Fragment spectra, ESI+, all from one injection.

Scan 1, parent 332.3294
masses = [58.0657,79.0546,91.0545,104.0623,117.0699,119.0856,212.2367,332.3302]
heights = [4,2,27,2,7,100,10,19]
ann = ["C3H8N+","","C7H7+","","C9H9+","C9H11+","","C23H42N+ precursor"]
Best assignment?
Tentative composition C23H42N+. Confidence 0.79. tR 781 s.
Ranked candidates for C23H42N [M]+: dodecyl-[(4-ethylphenyl)methyl]-dimethylazanium, CCCCCCCCCCCC[N+](C)(C)Cc1ccc(CC)cc1, p=0.27; Benzyl-dimethyl-tetradecylammonium, CCCCCCCCCCCCCC[N+](C)(C)Cc1ccccc1, p=0.08; dodecyl-dimethyl-(1-phenylpropan-2-yl)azanium, CCCCCCCCCCCC[N+](C)(C)C(C)Cc1ccccc1, p=0.06; something else, p=0.59

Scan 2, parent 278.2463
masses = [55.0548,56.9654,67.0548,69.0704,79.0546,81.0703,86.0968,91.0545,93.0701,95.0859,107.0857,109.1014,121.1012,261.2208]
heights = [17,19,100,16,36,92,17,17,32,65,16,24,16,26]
ann = ["C4H7+","","C5H7+","C5H9+","C6H7+","C6H9+","C5H12N+","C7H7+","C7H9+","C7H11+","C8H11+","C8H13+","C9H13+","C18H29O+"]
Which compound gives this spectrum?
A weak lead: FA 18:3 amide, C18H31NO, [M+H]+. Confidence 0.54. tR 782 s.

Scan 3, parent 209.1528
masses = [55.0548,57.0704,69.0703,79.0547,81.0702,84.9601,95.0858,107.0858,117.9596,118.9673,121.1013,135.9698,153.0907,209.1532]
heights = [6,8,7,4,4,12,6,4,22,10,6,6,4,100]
ann = ["C4H7+","C4H9+","C5H9+","C6H7+","C6H9+","","C7H11+","C8H11+","","","C9H13+","","C9H13O2+","C13H21O2+ precursor"]
Best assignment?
Composition C13H21O2+; not identified further. Confidence 0.98. tR 873 s.
Ranked candidates for C13H20O2 [M+H]+: CC(=O)C=CC12OC1(C)CCCC2(C)C, p=0.25; Carvyl propionate, C=C(C)C1CC=C(C)C(OC(=O)CC)C1, p=0.04; something else, p=0.71

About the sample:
Source: Arabidopsis thaliana
Acquired on: Q Exactive
Preparation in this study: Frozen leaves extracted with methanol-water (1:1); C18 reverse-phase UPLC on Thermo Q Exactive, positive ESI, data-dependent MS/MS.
Material: leaves
Genotype: wild type (Col)
Extract: methanol-water (1:1)
Setting: ambient light
Treatment: wounding
Time: 1 h after wounding
Method: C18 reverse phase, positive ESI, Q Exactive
Dataset: Athaliana WT mutant 0-6h positive mode
MassIVE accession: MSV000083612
